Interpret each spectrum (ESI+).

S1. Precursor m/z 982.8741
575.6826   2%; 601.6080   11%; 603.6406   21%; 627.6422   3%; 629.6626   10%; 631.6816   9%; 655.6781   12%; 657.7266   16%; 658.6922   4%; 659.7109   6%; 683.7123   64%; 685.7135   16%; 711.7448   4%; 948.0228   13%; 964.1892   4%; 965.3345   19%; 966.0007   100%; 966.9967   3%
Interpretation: Tentative composition C63H116NO6+. This scan alone may not settle the call. tR 72.3 min.

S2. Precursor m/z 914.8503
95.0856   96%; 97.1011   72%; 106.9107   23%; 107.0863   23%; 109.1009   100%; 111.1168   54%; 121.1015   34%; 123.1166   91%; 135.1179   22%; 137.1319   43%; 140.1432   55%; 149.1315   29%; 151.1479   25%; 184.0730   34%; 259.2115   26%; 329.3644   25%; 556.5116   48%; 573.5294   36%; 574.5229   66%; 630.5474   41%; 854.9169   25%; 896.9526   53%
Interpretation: Low-mass fragments fit 151.1479 C11H19+, 140.1432 C9H18N+, 137.1319 C10H17+, 135.1179 C10H15+, 123.1166 C9H15+, 121.1015 C9H13+, 111.1168 C8H15+, 109.1009 C8H13+, 107.0863 C8H11+, 97.1011 C7H13+, 95.0856 C7H11+. No confident formula. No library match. tR 72.3 min.

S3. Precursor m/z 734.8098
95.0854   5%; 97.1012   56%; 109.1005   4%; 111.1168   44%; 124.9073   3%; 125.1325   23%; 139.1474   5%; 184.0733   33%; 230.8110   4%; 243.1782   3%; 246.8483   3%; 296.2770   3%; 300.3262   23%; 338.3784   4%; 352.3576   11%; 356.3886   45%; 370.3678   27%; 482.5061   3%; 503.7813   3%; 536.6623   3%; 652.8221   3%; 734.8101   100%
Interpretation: Tentative formulas, best first: C50H104NO+, score 0.54. If C50H104NO+: fragments: 356.3886 C23H50NO+, 338.3784 C23H48N+, 300.3262 C19H42NO+, 139.1474 C10H19+, 125.1325 C9H17+, 111.1168 C8H15+, 109.1005 C8H13+, 97.1012 C7H13+, 95.0854 C7H11+. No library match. tR 72.4 min.

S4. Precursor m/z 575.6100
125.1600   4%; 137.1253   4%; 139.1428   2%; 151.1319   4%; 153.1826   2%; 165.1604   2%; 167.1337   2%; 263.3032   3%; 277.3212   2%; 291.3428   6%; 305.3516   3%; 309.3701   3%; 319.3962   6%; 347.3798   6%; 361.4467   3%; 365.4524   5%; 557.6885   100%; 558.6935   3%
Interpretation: Composition C40H79O+; not identified further. This scan alone may not settle the call. Much of the strong signal is not assigned to this ion. tR 72.4 min.

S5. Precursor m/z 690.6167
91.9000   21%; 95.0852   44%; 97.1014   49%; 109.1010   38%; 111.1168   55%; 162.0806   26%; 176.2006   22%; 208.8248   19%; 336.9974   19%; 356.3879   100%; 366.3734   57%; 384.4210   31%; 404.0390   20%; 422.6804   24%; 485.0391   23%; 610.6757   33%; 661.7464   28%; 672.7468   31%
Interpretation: Tentative composition C47H80NO2+. tR 72.4 min.
Fragment ions: m/z 95.0852 C7H11+; m/z 97.1014 C7H13+; m/z 109.1010 C8H13+; m/z 111.1168 C8H15+; m/z 356.3879 C23H50NO+; m/z 366.3734 C24H48NO+; m/z 384.4210 C25H54NO+

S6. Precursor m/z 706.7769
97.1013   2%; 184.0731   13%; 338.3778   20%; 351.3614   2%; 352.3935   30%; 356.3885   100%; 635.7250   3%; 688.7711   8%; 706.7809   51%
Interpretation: Tentative formulas, best first: C48H100NO+, score 0.63. If C48H100NO+: fragments: 688.7711 C48H98N+, 356.3885 C23H50NO+, 352.3935 C24H50N+, 338.3778 C23H48N+. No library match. tR 72.5 min.

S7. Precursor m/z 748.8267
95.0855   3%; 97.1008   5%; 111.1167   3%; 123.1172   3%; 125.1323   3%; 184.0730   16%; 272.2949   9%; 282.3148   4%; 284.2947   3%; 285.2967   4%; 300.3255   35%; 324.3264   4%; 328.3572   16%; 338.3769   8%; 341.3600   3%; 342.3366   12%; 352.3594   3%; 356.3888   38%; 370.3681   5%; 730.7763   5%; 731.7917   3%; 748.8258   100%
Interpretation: Low-mass fragments fit 125.1323 C9H17+, 123.1172 C9H15+, 111.1167 C8H15+, 97.1008 C7H13+, 95.0855 C7H11+. No confident formula. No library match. tR 72.5 min.

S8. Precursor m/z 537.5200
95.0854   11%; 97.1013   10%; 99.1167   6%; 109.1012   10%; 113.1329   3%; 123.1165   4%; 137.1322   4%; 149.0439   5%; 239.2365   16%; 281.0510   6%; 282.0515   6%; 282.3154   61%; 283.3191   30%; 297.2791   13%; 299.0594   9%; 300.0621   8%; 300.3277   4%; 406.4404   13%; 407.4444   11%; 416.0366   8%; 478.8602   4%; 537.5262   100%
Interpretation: Low-mass fragments fit 137.1322 C10H17+, 123.1165 C9H15+, 113.1329 C8H17+, 109.1012 C8H13+, 99.1167 C7H15+, 97.1013 C7H13+, 95.0854 C7H11+. No confident formula. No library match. tR 72.6 min.

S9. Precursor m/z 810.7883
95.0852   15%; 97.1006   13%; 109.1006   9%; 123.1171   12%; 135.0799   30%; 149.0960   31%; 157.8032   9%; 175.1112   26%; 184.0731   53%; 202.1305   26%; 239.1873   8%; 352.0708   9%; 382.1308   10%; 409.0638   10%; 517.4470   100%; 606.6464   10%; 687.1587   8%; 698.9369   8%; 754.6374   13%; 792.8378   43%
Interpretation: Low-mass fragments fit 123.1171 C9H15+, 109.1006 C8H13+, 97.1006 C7H13+, 95.0852 C7H11+. No confident formula. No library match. tR 72.6 min.

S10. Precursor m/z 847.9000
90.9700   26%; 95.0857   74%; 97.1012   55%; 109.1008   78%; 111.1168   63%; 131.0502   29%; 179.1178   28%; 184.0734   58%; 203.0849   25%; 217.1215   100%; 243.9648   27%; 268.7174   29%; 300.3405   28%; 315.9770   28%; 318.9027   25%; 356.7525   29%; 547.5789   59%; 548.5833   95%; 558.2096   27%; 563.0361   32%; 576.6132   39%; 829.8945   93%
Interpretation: Precursor loses H2O to 829.8945. Low-mass fragments fit 111.1168 C8H15+, 109.1008 C8H13+, 97.1012 C7H13+, 95.0857 C7H11+. No confident formula. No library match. tR 72.7 min.

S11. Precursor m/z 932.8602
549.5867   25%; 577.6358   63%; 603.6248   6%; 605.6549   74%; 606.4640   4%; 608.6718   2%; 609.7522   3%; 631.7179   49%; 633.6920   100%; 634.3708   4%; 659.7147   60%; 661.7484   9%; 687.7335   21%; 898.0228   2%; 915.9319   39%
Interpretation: Tentative composition C59H114NO6+. tR 72.7 min.
Fragment ions: m/z 605.6549 C42H85O+; m/z 633.6920 C44H89O+; m/z 687.7335 C48H95O+

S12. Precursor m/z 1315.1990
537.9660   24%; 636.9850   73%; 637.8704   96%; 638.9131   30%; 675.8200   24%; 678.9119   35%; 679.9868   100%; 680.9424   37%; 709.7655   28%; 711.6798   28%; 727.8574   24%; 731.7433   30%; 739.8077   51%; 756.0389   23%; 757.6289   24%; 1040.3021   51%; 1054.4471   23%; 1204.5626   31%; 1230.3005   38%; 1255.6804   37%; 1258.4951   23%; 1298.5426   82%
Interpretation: Tentative composition C90H156NO4+. Another ion of the same compound would help confirm this. Much of the strong signal is not assigned to this ion. tR 72.7 min.

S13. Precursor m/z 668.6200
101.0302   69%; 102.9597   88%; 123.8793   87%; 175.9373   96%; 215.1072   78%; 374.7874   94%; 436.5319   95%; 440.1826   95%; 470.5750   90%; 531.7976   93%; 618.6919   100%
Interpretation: Tentative composition C41H82NO5+. This scan alone may not settle the call. tR 72.7 min.

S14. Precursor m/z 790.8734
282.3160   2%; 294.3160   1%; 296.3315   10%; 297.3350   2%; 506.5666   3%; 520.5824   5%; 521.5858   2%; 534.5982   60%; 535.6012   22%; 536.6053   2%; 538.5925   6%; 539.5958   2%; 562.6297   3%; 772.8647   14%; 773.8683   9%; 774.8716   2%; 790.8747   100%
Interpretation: [M+H]+ of C54H111NO; a weak lead is N,N-dioctadecyloctadecan-1-amine oxide, CCCCCCCCCCCCCCCCCC[N+]([O-])(CCCCCCCCCCCCCCCCCC)CCCCCCCCCCCCCCCCCC or something close to it. tR 72.7 min.
Structure candidates for C54H111NO [M+H]+, most likely first: N,N-dioctadecyloctadecan-1-amine oxide, CCCCCCCCCCCCCCCCCC[N+]([O-])(CCCCCCCCCCCCCCCCCC)CCCCCCCCCCCCCCCCCC: 0.60; not listed: 0.40
Fragment ions: m/z 296.3315 C20H42N+; m/z 506.5666 C35H72N+; m/z 520.5824 C36H74N+; m/z 534.5982 C37H76N+; m/z 538.5925 C36H76NO+; m/z 562.6297 C39H80N+; m/z 772.8647 C54H110N+ (loss of H2O); m/z 790.8747 C54H112NO+ precursor

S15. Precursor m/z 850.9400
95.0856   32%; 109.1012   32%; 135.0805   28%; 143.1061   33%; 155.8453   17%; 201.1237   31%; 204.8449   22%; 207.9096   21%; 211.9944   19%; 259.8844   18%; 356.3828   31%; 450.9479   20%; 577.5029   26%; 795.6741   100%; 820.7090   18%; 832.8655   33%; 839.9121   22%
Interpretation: Low-mass fragments fit 109.1012 C8H13+, 95.0856 C7H11+. No confident formula. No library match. tR 72.8 min.

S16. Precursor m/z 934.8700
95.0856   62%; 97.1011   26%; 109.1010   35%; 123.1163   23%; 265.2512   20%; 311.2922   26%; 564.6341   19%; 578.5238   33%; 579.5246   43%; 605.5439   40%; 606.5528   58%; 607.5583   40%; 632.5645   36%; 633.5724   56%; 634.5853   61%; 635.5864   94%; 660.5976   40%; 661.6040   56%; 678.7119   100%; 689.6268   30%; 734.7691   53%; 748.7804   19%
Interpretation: Tentative composition C59H114NO6+. The selected precursor is its M+2 isotope peak. tR 72.8 min.

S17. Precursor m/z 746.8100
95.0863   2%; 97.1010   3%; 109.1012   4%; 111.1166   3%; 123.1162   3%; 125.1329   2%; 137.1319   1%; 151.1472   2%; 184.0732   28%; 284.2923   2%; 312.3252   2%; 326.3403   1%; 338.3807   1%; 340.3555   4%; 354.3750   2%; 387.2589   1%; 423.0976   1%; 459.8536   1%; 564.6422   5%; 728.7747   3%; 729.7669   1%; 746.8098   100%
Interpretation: Low-mass fragments fit 125.1329 C9H17+, 123.1162 C9H15+, 111.1166 C8H15+, 109.1012 C8H13+, 97.1010 C7H13+, 95.0863 C7H11+. No confident formula. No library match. tR 72.9 min.

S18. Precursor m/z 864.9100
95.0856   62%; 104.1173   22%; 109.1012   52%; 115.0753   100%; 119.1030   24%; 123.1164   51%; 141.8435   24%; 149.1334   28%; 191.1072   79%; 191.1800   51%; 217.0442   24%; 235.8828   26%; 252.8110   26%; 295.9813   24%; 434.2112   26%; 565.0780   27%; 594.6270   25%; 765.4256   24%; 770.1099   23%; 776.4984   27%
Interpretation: Low-mass fragments fit 149.1334 C11H17+, 123.1164 C9H15+, 109.1012 C8H13+, 104.1173 C4H14N3+, 95.0856 C7H11+. No confident formula. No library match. tR 72.9 min.

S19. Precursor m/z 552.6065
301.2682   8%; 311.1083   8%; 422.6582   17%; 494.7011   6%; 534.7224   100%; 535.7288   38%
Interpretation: Tentative composition C37H78NO+. tR 72.9 min.

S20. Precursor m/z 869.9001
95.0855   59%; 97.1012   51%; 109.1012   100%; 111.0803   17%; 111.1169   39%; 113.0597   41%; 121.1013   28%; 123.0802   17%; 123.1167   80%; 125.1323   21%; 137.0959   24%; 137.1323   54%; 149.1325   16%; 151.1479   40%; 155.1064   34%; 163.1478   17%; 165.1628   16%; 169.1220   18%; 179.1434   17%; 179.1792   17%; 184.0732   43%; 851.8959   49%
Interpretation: Low-mass fragments fit 163.1478 C12H19+, 151.1479 C11H19+, 149.1325 C11H17+, 137.1323 C10H17+, 125.1323 C9H17+, 123.1167 C9H15+, 121.1013 C9H13+, 111.1169 C8H15+, 109.1012 C8H13+, 97.1012 C7H13+, 95.0855 C7H11+. No confident formula. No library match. tR 73.0 min.

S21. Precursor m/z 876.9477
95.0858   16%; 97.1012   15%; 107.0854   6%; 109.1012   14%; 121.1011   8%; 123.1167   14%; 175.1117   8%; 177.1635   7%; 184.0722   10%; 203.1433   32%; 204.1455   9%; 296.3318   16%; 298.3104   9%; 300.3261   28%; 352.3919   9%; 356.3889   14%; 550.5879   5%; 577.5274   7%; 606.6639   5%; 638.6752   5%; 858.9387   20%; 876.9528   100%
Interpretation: Precursor loses H2O to 858.9387. Low-mass fragments fit 123.1167 C9H15+, 121.1011 C9H13+, 109.1012 C8H13+, 107.0854 C8H11+, 97.1012 C7H13+, 95.0858 C7H11+. No confident formula. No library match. tR 73.0 min.

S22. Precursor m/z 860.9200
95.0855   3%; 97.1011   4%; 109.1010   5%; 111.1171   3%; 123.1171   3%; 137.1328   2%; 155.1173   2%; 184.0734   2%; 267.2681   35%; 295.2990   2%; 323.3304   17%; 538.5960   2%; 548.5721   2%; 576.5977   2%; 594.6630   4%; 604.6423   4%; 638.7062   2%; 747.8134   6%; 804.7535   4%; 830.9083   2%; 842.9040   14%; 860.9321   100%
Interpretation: Low-mass fragments fit 137.1328 C10H17+, 123.1171 C9H15+, 111.1171 C8H15+, 109.1010 C8H13+, 97.1011 C7H13+, 95.0855 C7H11+. No confident formula. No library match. tR 73.0 min.

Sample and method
Organism or sample type: Homo sapiens
MS platform: LTQ Orbitrap Velos
Sample metadata: method: lipidomics LC-MS/MS positive mode, HSS T3 column, LTQ Orbitrap Velos; treatment: mock infection; time: 36 h; material: primary human airway epithelial cells
Title: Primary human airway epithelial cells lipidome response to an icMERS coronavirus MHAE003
